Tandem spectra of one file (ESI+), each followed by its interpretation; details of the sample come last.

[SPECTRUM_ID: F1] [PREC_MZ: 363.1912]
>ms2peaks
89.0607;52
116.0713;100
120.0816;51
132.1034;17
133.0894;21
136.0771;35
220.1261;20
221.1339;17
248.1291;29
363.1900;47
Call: Tentative composition C19H27N2O5+. Estimated probability 0.57. RT 209 s.
Candidates for C19H26N2O5 [M+H]+, with the chance of each: CC(C)(C)OC(=O)NC(Cc1ccccc1)C(=O)N1CCCC1C(=O)O 0.38; other 0.62

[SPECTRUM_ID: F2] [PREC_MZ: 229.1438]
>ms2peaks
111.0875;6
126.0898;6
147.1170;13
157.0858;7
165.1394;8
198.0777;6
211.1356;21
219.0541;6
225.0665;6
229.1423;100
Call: By mass alone: 165.1394 C10H17N2+. No confident formula. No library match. RT 213 s.

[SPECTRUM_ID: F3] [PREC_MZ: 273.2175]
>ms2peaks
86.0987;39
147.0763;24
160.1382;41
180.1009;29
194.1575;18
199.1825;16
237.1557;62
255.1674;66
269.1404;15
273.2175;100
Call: Tentative composition C14H29N2O3+. This scan alone may not settle the call. Some main peaks are unassigned, so the spectrum may be mixed. RT 222 s.

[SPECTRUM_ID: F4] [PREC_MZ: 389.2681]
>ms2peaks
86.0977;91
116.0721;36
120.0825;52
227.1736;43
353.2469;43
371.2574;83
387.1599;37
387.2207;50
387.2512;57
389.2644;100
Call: No confident formula. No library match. RT 221 s.

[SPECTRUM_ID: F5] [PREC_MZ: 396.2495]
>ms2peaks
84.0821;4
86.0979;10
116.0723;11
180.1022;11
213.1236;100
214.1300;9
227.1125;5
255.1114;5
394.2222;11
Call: Ion C20H34N3O5+, likely [M+H]+ of C20H33N3O5; structure open. Estimated probability 0.82. RT 217 s.
Candidates for C20H33N3O5 [M+H]+, with the chance of each: CCCC(=O)NC(C(=O)N1CCCC1C(=O)N1CCCC1C(=O)O)C(C)CC (in silico) 0.09; CCCN1C(=O)OC2(CCCN(C3CCN(C(=O)OC(C)(C)C)CC3)C2)C1=O 0.03; other 0.88

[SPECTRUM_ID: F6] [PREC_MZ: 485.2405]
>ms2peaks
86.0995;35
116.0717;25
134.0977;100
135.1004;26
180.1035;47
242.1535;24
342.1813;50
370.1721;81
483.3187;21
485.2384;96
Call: By mass alone: 134.0977 C9H12N+, 116.0717 C5H10NO2+. No confident formula. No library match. RT 215 s.

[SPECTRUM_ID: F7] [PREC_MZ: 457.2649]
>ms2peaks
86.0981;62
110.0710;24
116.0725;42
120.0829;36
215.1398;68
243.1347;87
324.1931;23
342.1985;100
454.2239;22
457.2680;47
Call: Tentative composition C21H37N4O7+. This scan alone may not settle the call. RT 200 s.

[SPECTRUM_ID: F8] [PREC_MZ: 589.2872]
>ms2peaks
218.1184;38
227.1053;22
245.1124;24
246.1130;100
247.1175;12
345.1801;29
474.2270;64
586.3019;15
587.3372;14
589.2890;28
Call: Ion C29H41N4O9+, likely [M+H]+ of C29H40N4O9; structure open. Estimated probability 0.90. RT 211 s.

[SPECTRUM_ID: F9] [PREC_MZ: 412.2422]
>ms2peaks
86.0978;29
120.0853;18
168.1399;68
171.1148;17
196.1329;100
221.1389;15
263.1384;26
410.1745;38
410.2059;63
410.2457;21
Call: By mass alone: 168.1399 C10H18NO+. No confident formula. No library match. RT 219 s.

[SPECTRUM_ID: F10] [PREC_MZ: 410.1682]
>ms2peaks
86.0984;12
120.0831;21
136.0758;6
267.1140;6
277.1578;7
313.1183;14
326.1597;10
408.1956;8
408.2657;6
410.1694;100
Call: The ion is C20H25N3NaO5+. Another ion of the same compound would help confirm this. RT 201 s.

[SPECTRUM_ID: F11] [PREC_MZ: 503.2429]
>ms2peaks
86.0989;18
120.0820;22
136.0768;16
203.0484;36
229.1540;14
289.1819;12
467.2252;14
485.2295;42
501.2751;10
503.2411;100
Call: Precursor loses 2 H2O to 467.2252. By mass alone: 136.0768 C8H10NO+, 120.0820 C8H10N+. Possible markers: 136.0768 (tyrosine immonium), 120.0820 (phenylalanine immonium). No confident formula. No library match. RT 208 s.

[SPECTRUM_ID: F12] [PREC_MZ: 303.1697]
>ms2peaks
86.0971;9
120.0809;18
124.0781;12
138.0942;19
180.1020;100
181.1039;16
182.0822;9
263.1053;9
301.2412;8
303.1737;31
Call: Ion C17H23N2O3+, likely [M+H]+ of C17H22N2O3; structure open. This scan alone may not settle the call. Estimated probability 0.80. RT 198 s.

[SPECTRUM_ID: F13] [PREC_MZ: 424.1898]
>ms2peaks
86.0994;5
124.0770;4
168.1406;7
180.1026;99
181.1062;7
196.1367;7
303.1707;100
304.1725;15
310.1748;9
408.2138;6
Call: Candidate ion formulas, none certain: C20H30N3O5S+ (70% of fragment height). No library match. RT 205 s.

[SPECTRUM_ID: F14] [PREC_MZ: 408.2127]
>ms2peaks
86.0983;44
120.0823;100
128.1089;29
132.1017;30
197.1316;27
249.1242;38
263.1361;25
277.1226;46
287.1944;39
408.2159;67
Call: Tentative composition C20H30N3O6+. RT 197 s.

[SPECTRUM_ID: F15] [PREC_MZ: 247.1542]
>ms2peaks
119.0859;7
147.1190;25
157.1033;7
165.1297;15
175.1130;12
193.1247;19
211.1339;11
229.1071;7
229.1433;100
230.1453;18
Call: Precursor loses 2 H2O to 211.1339. Tentative composition C12H23O5+. This scan alone may not settle the call. RT 213 s.

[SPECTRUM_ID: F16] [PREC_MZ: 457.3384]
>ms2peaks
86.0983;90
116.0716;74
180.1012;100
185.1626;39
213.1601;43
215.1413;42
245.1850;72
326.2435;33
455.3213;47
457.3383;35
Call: Tentative composition C23H45N4O5+. This scan alone may not settle the call. RT 223 s.

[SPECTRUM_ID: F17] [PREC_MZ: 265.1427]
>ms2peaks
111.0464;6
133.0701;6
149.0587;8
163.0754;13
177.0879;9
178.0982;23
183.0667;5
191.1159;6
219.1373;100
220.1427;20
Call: Precursor loses CH2O2 to 219.1373. The ion is C15H21O4+. This scan alone may not settle the call. RT 206 s.

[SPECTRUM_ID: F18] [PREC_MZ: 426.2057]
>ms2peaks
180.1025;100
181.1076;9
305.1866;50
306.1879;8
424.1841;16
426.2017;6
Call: Candidate ion formulas, none certain: C20H32N3O5S+ (65% of fragment height). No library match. RT 214 s.

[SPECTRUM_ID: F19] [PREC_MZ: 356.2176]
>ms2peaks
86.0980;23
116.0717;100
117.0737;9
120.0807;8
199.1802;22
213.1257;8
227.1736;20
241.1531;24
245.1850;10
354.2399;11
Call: Tentative composition C17H30N3O5+. RT 199 s.

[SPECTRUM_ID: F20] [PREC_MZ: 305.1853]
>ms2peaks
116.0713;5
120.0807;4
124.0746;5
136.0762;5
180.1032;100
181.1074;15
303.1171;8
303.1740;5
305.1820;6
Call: Ion C17H25N2O3+, likely [M+H]+ of C17H24N2O3; structure open. This scan alone may not settle the call. Estimated probability 0.80. RT 208 s.

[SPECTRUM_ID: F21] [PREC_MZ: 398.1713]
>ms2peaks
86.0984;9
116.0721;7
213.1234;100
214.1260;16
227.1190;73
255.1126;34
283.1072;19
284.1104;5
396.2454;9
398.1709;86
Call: Ion C21H24N3O5+, likely [M+H]+ of C21H23N3O5; structure open. This scan alone may not settle the call. Estimated probability 0.74. RT 218 s.

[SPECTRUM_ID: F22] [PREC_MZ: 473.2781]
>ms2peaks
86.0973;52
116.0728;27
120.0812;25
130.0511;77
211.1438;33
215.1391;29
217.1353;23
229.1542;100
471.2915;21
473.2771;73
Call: Tentative composition C25H37N4O5+. This scan alone may not settle the call. RT 202 s.

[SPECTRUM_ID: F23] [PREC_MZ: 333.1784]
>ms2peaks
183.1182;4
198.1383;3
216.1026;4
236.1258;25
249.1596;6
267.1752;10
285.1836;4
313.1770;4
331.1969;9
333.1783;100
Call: Tentative composition C16H26N2NaO4+. Estimated probability 0.59. RT 224 s.

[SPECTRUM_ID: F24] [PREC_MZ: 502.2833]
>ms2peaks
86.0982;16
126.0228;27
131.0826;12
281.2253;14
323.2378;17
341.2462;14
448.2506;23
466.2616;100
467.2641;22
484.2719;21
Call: Tentative composition C25H44NO7S+. This scan alone may not settle the call. RT 214 s.

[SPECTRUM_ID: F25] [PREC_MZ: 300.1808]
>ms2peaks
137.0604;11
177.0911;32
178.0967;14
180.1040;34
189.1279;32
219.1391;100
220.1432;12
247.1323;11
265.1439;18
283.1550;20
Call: Precursor loses NH3 to 283.1550, H2O + NH3 to 265.1439. Tentative composition C15H26NO5+. Another ion of the same compound would help confirm this. Estimated probability 0.85. RT 207 s.

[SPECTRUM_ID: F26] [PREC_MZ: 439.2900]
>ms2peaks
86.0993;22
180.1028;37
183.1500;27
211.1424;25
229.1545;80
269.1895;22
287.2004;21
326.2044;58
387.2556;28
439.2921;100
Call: The ion is C22H39N4O5+. This scan alone may not settle the call. RT 221 s.

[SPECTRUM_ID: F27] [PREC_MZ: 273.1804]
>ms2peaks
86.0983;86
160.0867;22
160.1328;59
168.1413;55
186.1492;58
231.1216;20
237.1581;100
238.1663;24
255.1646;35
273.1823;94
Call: Tentative composition C13H25N2O4+. This scan alone may not settle the call. RT 221 s.

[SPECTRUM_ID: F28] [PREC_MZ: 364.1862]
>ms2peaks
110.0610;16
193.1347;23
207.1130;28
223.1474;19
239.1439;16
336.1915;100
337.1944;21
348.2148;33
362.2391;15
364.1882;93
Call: Precursor loses CO to 336.1915. Tentative composition C18H26N3O5+. This scan alone may not settle the call. RT 224 s.

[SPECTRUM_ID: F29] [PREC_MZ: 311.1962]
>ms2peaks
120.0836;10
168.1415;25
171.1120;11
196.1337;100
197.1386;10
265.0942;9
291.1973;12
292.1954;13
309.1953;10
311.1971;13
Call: Ion C16H27N2O4+, likely [M+H]+ of C16H26N2O4; structure open. Estimated probability 0.75. RT 220 s.

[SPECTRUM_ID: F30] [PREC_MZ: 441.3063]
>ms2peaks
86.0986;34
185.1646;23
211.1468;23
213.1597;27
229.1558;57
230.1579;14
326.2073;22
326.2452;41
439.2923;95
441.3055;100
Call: No confident formula. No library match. RT 199 s.

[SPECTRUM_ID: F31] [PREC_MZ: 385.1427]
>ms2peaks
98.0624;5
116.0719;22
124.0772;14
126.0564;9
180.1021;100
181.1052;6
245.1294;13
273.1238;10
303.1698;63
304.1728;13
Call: By mass alone: 116.0719 C5H10NO2+. Candidate ion formulas, none certain: C17H25N2O6S+ (67% of fragment height). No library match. RT 202 s.

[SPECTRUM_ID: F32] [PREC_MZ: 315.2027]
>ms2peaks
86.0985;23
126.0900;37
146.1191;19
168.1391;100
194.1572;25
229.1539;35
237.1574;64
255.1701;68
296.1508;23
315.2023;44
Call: Precursor loses C6H6 to 237.1574. By mass alone: 168.1391 C10H18NO+, 146.1191 C7H16NO2+. No confident formula. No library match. RT 210 s.

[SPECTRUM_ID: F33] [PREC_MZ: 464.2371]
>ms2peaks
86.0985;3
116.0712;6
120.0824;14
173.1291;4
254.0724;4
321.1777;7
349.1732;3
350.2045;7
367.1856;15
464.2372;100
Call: The ion is C21H35N3NaO7+. Another ion of the same compound would help confirm this. RT 211 s.

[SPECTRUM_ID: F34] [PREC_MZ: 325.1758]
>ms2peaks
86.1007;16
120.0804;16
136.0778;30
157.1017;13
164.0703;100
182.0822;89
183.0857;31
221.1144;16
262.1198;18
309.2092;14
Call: Tentative composition C16H25N2O5+. Another ion of the same compound would help confirm this. RT 196 s.

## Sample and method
Species: Mus musculus
Mass spectrometer: maXis
Study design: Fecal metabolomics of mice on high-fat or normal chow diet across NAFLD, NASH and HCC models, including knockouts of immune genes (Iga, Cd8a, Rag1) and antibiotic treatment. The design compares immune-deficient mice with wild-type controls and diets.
Treatment: high-fat diet
Material: feces
Extract: ethanol-water (9:1)
Antibiotics: none
Health: Colon, NASH, obese, CD8KO
Method: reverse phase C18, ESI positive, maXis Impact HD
Strain: C57Bl/6
Time: 11 months
Genotype: Cd8a knockout
Dataset: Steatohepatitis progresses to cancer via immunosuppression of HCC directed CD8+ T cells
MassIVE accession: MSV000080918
